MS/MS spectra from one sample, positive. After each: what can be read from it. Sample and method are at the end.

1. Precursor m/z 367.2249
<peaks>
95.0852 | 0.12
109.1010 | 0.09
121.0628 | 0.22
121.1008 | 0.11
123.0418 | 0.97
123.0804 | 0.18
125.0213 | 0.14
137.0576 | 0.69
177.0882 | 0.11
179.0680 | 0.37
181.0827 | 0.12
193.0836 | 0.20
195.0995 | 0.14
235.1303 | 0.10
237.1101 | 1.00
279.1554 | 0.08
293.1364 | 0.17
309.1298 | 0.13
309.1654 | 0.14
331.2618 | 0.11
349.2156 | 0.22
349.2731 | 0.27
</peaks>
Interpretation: C22H32NaO3+; most likely C22H32O3 as [M+Na]+. No structure assigned. Estimated probability 0.77. Elutes at 624 s.
Peaks:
235.1303 C12H20NaO3+ (loss of C10H12)
195.0995 C9H16NaO3+ (loss of C13H16)
193.0836 C9H14NaO3+ (loss of C13H18)
181.0827 C8H14NaO3+ (loss of C14H18)
179.0680 C8H12NaO3+ (loss of C14H20)
177.0882 C9H14NaO2+ (loss of C13H18O)
137.0576 C6H10NaO2+
125.0213 C4H6NaO3+
123.0804 C8H11O+
123.0418 C5H8NaO2+
121.1008 C9H13+
121.0628 C6H10NaO+
109.1010 C8H13+
95.0852 C7H11+

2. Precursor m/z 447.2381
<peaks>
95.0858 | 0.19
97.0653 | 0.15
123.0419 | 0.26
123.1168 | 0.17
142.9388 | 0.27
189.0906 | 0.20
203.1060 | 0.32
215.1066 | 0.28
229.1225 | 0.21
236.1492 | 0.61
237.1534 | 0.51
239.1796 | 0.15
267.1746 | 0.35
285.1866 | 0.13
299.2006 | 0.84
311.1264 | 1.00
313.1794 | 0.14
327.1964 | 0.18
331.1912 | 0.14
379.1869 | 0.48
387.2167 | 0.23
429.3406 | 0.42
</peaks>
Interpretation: Best ion formula, uncertain: C25H35O7+. Elutes at 602 s.

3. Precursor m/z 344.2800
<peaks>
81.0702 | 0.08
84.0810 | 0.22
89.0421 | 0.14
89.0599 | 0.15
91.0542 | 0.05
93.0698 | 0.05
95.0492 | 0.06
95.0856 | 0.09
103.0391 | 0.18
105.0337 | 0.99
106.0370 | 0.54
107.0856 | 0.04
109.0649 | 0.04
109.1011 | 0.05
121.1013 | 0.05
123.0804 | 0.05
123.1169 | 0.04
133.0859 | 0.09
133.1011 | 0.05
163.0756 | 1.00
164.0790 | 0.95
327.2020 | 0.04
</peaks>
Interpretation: Best ion formula, uncertain: C19H38NO4+. This scan alone may not settle the call. Estimated probability 0.89. Elutes at 620 s.
Peaks:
163.0756 C10H11O2+ (loss of C9H27NO2)
133.1011 C10H13+
123.1169 C9H15+
123.0804 C8H11O+
121.1013 C9H13+
109.1011 C8H13+
107.0856 C8H11+
105.0337 C7H5O+
103.0391 C4H7O3+
95.0856 C7H11+
95.0492 C6H7O+
93.0698 C7H9+
91.0542 C7H7+
84.0810 C5H10N+
81.0702 C6H9+

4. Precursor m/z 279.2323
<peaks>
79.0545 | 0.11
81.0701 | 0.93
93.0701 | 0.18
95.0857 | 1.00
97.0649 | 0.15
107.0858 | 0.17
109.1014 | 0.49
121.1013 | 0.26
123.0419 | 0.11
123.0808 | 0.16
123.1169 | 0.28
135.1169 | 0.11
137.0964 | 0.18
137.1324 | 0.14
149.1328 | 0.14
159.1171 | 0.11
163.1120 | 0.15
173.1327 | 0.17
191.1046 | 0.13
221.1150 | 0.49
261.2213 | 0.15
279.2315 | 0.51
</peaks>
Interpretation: Probably FA 18:3, C18H30O2, as [M+H]+. Estimated probability 0.81. Elutes at 618 s.
Peaks:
279.2315 precursor
261.2213 C18H29O+ (loss of H2O)
163.1120 C11H15O+ (loss of C7H16O)
149.1328 C11H17+ (loss of C7H14O2)
137.1324 C10H17+ (loss of C8H14O2)
137.0964 C9H13O+ (loss of C9H18O)
135.1169 C10H15+ (loss of C8H16O2)
123.1169 C9H15+ (loss of C9H16O2)
123.0808 C8H11O+ (loss of C10H20O)
121.1013 C9H13+ (loss of C9H18O2)
109.1014 C8H13+ (loss of C10H18O2)
107.0858 C8H11+ (loss of C10H20O2)
97.0649 C6H9O+ (loss of C12H22O)
95.0857 C7H11+ (loss of C11H20O2)
93.0701 C7H9+ (loss of C11H22O2)
81.0701 C6H9+ (loss of C12H22O2)
79.0545 C6H7+

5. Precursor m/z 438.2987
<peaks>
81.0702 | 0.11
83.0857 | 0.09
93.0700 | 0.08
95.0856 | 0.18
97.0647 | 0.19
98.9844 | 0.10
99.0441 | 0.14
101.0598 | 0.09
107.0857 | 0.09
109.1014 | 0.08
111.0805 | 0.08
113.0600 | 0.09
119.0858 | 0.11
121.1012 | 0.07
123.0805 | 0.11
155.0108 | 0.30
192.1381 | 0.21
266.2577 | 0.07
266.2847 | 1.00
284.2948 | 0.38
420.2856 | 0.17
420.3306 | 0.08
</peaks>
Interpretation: A weak lead: LPE O-16:1, C21H44NO6P, [M+H]+. Estimated probability 0.62. Elutes at 622 s.
Peaks:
284.2948 C18H38NO+ (loss of C3H7O5P)
266.2847 C18H36N+ (loss of C3H9O6P)
192.1381 C12H18NO+
155.0108 C3H8O5P+
123.0805 C8H11O+
121.1012 C9H13+
119.0858 C9H11+
113.0600 C6H9O2+
111.0805 C7H11O+
109.1014 C8H13+
107.0857 C8H11+
101.0598 C5H9O2+
99.0441 C5H7O2+
98.9844 H4O4P+
97.0647 C6H9O+
95.0856 C7H11+
93.0700 C7H9+
83.0857 C6H11+
81.0702 C6H9+

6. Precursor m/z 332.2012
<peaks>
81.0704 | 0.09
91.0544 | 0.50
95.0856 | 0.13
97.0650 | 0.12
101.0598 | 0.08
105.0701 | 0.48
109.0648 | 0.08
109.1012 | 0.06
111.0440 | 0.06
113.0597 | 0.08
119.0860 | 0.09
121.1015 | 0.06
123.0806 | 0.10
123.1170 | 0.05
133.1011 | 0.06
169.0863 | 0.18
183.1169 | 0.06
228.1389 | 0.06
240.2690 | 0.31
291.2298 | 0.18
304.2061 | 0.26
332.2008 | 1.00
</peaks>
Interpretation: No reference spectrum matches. No confident formula. Mass differences fit CO to 304.2061. Small ions: 169.0863 C9H13O3+, 133.1011 C10H13+, 123.1170 C9H15+, 123.0806 C8H11O+, 121.1015 C9H13+, 119.0860 C9H11+, 113.0597 C6H9O2+, 111.0440 C6H7O2+, 109.1012 C8H13+, 109.0648 C7H9O+, 105.0701 C8H9+, 101.0598 C5H9O2+, 97.0650 C6H9O+, 95.0856 C7H11+, 91.0544 C7H7+, 81.0704 C6H9+. Often a marker: 91.0544 (benzyl or tropylium); isomers are possible. Elutes at 637 s.

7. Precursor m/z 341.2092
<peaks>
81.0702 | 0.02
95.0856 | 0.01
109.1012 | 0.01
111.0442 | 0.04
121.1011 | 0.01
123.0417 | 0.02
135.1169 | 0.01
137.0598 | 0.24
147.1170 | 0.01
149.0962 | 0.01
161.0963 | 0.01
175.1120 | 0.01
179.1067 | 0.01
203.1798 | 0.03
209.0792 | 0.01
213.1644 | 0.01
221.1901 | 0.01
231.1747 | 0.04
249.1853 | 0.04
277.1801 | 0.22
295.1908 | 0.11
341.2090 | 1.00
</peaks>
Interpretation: C20H30NaO3+; most likely C20H30O3 as [M+Na]+. No structure assigned. This scan alone may not settle the call. Estimated probability 0.86. Elutes at 634 s.
Peaks:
341.2090 precursor
277.1801 C17H25O3+ (loss of C3H5Na)
249.1853 C16H25O2+ (loss of C4H5NaO)
231.1747 C16H23O+ (loss of C4H7NaO2)
221.1901 C15H25O+ (loss of C5H5NaO2)
213.1644 C16H21+ (loss of C4H9NaO3)
203.1798 C15H23+ (loss of C5H7NaO3)
179.1067 C11H15O2+ (loss of C9H15NaO)
175.1120 C12H15O+ (loss of C8H15NaO2)
161.0963 C11H13O+ (loss of C9H17NaO2)
149.0962 C10H13O+ (loss of C10H17NaO2)
147.1170 C11H15+ (loss of C9H15NaO3)
137.0598 C8H9O2+
135.1169 C10H15+
123.0417 C5H8NaO2+
121.1011 C9H13+
111.0442 C6H7O2+
109.1012 C8H13+
95.0856 C7H11+
81.0702 C6H9+

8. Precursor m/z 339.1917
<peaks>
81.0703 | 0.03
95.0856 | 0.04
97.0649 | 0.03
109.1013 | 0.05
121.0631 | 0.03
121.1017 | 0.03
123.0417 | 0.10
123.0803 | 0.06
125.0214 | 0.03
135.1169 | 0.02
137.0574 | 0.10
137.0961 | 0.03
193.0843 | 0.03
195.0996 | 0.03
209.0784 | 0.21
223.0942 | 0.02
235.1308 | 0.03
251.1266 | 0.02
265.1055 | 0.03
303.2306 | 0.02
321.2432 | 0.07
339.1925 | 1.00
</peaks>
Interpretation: Best ion formula, uncertain: C20H28NaO3+. Estimated probability 0.69. Elutes at 625 s.
Peaks:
339.1925 precursor
235.1308 C12H20NaO3+ (loss of C8H8)
195.0996 C9H16NaO3+ (loss of C11H12)
193.0843 C9H14NaO3+ (loss of C11H14)
137.0961 C9H13O+
137.0574 C6H10NaO2+
135.1169 C10H15+
125.0214 C4H6NaO3+
123.0803 C8H11O+
123.0417 C5H8NaO2+
121.1017 C9H13+
121.0631 C6H10NaO+
109.1013 C8H13+
97.0649 C6H9O+
95.0856 C7H11+
81.0703 C6H9+

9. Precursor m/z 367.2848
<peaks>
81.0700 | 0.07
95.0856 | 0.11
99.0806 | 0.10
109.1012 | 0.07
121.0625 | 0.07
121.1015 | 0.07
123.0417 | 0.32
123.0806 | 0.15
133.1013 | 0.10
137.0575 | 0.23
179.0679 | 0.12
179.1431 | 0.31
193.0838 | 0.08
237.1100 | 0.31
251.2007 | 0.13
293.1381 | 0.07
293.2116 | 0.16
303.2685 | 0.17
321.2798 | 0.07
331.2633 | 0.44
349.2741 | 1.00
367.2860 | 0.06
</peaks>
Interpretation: C22H39O4+; most likely C22H38O4 as [M+H]+. No structure assigned. Estimated probability 0.88. Elutes at 619 s.
Peaks:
367.2860 precursor
349.2741 C22H37O3+ (loss of H2O)
331.2633 C22H35O2+ (loss of 2 H2O)
321.2798 C21H37O2+ (loss of CH2O2)
303.2685 C21H35O+ (loss of CH2O2 + H2O)
293.2116 C18H29O3+ (loss of C4H10O)
251.2007 C16H27O2+ (loss of C6H12O2)
179.1431 C12H19O+ (loss of C10H20O3)
133.1013 C10H13+
123.0806 C8H11O+
121.1015 C9H13+
109.1012 C8H13+
99.0806 C6H11O+
95.0856 C7H11+
81.0700 C6H9+

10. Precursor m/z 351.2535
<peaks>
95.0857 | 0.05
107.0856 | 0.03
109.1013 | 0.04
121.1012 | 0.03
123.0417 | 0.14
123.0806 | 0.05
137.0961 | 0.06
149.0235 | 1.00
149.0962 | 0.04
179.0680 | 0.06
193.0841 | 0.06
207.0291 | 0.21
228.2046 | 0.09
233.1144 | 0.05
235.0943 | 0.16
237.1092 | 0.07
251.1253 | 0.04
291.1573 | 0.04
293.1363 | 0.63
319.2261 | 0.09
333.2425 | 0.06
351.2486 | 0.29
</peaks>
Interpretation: Ion formula C21H35O4+; adduct and structure open. Elutes at 638 s.

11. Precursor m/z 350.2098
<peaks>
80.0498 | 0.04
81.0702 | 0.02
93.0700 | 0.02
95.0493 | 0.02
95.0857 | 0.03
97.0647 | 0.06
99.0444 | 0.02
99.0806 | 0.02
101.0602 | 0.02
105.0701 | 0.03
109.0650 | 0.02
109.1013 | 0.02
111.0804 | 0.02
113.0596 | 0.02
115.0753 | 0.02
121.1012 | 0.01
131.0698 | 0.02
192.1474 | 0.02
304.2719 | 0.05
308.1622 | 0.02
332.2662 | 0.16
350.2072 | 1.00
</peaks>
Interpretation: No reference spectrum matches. No confident formula. Mass differences fit C3H6 to 308.1622. Small ions: 121.1012 C9H13+, 115.0753 C6H11O2+, 113.0596 C6H9O2+, 111.0804 C7H11O+, 109.1013 C8H13+, 109.0650 C7H9O+, 105.0701 C8H9+, 101.0602 C5H9O2+, 99.0806 C6H11O+, 99.0444 C5H7O2+, 97.0647 C6H9O+, 95.0857 C7H11+, 95.0493 C6H7O+, 93.0700 C7H9+, 81.0702 C6H9+, 80.0498 C5H6N+. Elutes at 602 s.

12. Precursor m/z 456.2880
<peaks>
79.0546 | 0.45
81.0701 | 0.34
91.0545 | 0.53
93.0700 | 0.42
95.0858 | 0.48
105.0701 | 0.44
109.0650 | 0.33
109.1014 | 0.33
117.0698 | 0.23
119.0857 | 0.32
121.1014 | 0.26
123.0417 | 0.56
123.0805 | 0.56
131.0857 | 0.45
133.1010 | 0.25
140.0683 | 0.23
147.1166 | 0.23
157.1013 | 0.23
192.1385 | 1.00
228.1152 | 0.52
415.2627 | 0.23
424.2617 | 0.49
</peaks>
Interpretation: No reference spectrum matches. No confident formula. Mass differences fit CH4O to 424.2617. Small ions: 157.1013 C12H13+, 147.1166 C11H15+, 133.1010 C10H13+, 131.0857 C10H11+, 123.0805 C8H11O+, 121.1014 C9H13+, 119.0857 C9H11+, 117.0698 C9H9+, 109.1014 C8H13+, 109.0650 C7H9O+, 105.0701 C8H9+, 95.0858 C7H11+, 93.0700 C7H9+, 91.0545 C7H7+, 81.0701 C6H9+, 79.0546 C6H7+. Often a marker: 91.0545 (benzyl or tropylium); isomers are possible. Elutes at 624 s.

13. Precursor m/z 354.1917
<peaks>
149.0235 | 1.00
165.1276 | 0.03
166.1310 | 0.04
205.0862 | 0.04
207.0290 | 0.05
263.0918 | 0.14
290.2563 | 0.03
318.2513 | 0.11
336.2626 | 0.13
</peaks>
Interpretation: [M+NH4]+ of C18H24O6; a weak lead is Butylphthalyl butylglycolate, CCCCOC(=O)COC(=O)c1ccccc1C(=O)OCCCC or something close to it. Likely class: Benzene and substituted derivatives. Estimated probability 0.59. Elutes at 631 s.
Possible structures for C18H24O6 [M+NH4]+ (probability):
Butylphthalyl butylglycolate, CCCCOC(=O)COC(=O)c1ccccc1C(=O)OCCCC: 59%
none of these: 41%
Peaks:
149.0235 C8H5O3+

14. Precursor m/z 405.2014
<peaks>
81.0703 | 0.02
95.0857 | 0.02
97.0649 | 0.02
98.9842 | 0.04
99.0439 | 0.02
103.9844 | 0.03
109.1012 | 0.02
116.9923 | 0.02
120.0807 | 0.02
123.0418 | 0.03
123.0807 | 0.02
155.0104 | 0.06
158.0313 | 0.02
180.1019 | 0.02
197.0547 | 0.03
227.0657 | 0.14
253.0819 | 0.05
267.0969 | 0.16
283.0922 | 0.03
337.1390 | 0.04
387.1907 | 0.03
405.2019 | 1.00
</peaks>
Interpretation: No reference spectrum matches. No confident formula. Mass differences fit H2O to 387.1907, C5H8 to 337.1390. Small ions: 123.0807 C8H11O+, 120.0807 C8H10N+, 109.1012 C8H13+, 99.0439 C5H7O2+, 97.0649 C6H9O+, 95.0857 C7H11+, 81.0703 C6H9+. Elutes at 605 s.

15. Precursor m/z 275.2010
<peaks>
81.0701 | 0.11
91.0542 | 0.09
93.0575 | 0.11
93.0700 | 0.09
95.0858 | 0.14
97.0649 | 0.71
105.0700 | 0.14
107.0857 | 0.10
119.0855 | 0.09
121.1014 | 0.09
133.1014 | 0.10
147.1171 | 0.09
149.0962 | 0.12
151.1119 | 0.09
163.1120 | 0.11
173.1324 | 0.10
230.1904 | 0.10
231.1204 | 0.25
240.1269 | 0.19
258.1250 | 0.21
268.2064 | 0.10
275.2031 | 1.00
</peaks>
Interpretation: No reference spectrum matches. No confident formula. Small ions: 173.1324 C13H17+, 163.1120 C11H15O+, 151.1119 C10H15O+, 149.0962 C10H13O+, 147.1171 C11H15+, 133.1014 C10H13+, 121.1014 C9H13+, 119.0855 C9H11+, 107.0857 C8H11+, 105.0700 C8H9+, 97.0649 C6H9O+, 95.0858 C7H11+, 93.0700 C7H9+, 91.0542 C7H7+, 81.0701 C6H9+. Elutes at 615 s.

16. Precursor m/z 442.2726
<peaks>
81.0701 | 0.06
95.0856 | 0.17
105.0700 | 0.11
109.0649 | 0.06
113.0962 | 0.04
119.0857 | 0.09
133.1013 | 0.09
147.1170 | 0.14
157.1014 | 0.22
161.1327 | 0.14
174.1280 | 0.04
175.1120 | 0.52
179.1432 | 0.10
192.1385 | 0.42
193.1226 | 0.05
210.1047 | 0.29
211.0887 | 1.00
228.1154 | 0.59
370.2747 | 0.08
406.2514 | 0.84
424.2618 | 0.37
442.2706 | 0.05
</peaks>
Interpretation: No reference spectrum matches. Candidate ion formulas, none certain: C23H41NO5P+ (score 0.86, explains 97%); C24H41ClNO4+ (score 0.13, explains 100%). Top candidate: [M+H]+ of C23H40NO5P. Assuming C23H41NO5P+: peaks explained: 424.2618 C23H39NO4P+, 406.2514 C23H37NO3P+, 193.1226 C12H17O2+, 192.1385 C12H18NO+, 179.1432 C12H19O+, 175.1120 C12H15O+, 174.1280 C12H16N+, 161.1327 C12H17+, 157.1014 C12H13+, 147.1170 C11H15+, 133.1013 C10H13+, 119.0857 C9H11+, 113.0962 C7H13O+, 109.0649 C7H9O+, 105.0700 C8H9+, 95.0856 C7H11+, 81.0701 C6H9+. Mass differences fit H2O to 424.2618, 2 H2O to 406.2514. Elutes at 611 s.

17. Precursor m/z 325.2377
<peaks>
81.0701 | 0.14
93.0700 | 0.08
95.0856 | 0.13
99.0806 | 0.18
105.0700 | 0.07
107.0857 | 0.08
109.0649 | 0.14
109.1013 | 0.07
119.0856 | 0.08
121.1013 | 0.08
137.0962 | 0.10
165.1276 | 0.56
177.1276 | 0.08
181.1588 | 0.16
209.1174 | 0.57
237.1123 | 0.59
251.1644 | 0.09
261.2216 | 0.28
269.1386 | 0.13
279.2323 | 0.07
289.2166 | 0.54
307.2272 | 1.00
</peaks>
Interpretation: C19H33O4+; most likely C19H32O4 as [M+H]+. No structure assigned. Estimated probability 0.78. Elutes at 607 s.
Peaks:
307.2272 C19H31O3+ (loss of H2O)
289.2166 C19H29O2+ (loss of 2 H2O)
279.2323 C18H31O2+ (loss of CH2O2)
261.2216 C18H29O+ (loss of CH2O2 + H2O)
251.1644 C15H23O3+ (loss of C4H10O)
209.1174 C12H17O3+ (loss of C7H16O)
181.1588 C12H21O+ (loss of C7H12O3)
177.1276 C12H17O+ (loss of C7H16O3)
165.1276 C11H17O+ (loss of C8H16O3)
137.0962 C9H13O+ (loss of C10H20O3)
121.1013 C9H13+
119.0856 C9H11+
109.1013 C8H13+
109.0649 C7H9O+
107.0857 C8H11+
105.0700 C8H9+
99.0806 C6H11O+
95.0856 C7H11+
93.0700 C7H9+
81.0701 C6H9+

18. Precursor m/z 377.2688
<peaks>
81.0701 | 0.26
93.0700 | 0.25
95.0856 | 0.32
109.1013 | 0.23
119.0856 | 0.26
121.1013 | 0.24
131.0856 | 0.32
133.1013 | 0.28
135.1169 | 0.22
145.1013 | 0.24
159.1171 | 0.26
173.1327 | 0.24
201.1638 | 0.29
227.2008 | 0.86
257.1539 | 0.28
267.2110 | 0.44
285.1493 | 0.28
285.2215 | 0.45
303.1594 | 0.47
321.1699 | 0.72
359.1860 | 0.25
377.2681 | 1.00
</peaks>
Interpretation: Ion formula C23H37O4+; adduct and structure open. This scan alone may not settle the call. Estimated probability 0.94. Elutes at 638 s.
Peaks:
377.2681 precursor
285.2215 C20H29O+ (loss of C3H8O3)
267.2110 C20H27+ (loss of C3H10O4)
227.2008 C14H27O2+ (loss of C9H10O2)
201.1638 C15H21+ (loss of C8H16O4)
173.1327 C13H17+
159.1171 C12H15+
145.1013 C11H13+
135.1169 C10H15+
133.1013 C10H13+
131.0856 C10H11+
121.1013 C9H13+
119.0856 C9H11+
109.1013 C8H13+
95.0856 C7H11+
93.0700 C7H9+
81.0701 C6H9+

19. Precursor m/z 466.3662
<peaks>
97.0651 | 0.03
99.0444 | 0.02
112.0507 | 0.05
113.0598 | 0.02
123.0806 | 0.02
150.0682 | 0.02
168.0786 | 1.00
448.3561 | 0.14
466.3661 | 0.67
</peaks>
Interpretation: Best ion formula, uncertain: C24H53NO5P+. Estimated probability 0.73. Elutes at 625 s.
Peaks:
466.3661 precursor
448.3561 C24H51NO4P+ (loss of H2O)
168.0786 C5H15NO3P+

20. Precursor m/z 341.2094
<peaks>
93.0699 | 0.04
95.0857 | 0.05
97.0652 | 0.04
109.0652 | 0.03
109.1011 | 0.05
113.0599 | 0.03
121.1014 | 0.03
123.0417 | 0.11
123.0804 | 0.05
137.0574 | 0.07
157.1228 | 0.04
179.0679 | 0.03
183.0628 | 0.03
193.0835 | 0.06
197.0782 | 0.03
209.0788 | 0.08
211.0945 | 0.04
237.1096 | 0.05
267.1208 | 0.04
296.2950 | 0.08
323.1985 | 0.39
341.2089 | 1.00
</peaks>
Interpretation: C20H30NaO3+; most likely C20H30O3 as [M+Na]+. No structure assigned. Estimated probability 0.77. Elutes at 612 s.
Peaks:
341.2089 precursor
323.1985 C20H28NaO2+ (loss of H2O)
193.0835 C9H14NaO3+ (loss of C11H16)
179.0679 C8H12NaO3+ (loss of C12H18)
157.1228 C9H17O2+ (loss of C11H13NaO)
137.0574 C6H10NaO2+
123.0804 C8H11O+
123.0417 C5H8NaO2+
121.1014 C9H13+
113.0599 C6H9O2+
109.1011 C8H13+
109.0652 C7H9O+
97.0652 C6H9O+
95.0857 C7H11+
93.0699 C7H9+

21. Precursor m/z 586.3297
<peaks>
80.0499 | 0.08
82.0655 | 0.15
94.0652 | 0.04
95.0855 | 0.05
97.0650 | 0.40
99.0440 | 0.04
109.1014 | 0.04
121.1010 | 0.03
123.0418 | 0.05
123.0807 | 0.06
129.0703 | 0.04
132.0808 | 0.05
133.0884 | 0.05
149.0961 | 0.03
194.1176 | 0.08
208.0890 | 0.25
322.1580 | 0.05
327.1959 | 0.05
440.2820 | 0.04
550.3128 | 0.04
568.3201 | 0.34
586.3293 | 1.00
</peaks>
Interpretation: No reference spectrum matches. No confident formula. Mass differences fit H2O to 568.3201. Small ions: 149.0961 C10H13O+, 132.0808 C9H10N+, 129.0703 C10H9+, 123.0807 C8H11O+, 121.1010 C9H13+, 109.1014 C8H13+, 99.0440 C5H7O2+, 97.0650 C6H9O+, 95.0855 C7H11+, 94.0652 C6H8N+, 82.0655 C5H8N+, 80.0499 C5H6N+. Elutes at 639 s.

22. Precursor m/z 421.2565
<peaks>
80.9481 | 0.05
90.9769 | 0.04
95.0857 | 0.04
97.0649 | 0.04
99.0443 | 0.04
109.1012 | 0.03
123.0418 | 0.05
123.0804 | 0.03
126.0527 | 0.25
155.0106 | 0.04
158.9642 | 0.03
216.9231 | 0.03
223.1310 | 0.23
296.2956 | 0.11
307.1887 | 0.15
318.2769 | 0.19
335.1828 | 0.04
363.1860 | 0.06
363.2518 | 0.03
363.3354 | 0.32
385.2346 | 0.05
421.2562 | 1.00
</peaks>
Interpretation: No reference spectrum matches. No confident formula. Mass differences fit 2 H2O to 385.2346. Small ions: 123.0804 C8H11O+, 109.1012 C8H13+, 99.0443 C5H7O2+, 97.0649 C6H9O+, 95.0857 C7H11+. Elutes at 609 s.

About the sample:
Organism listed for the study: Coral
Instrument: Q Exactive
Title: Coral Organelles
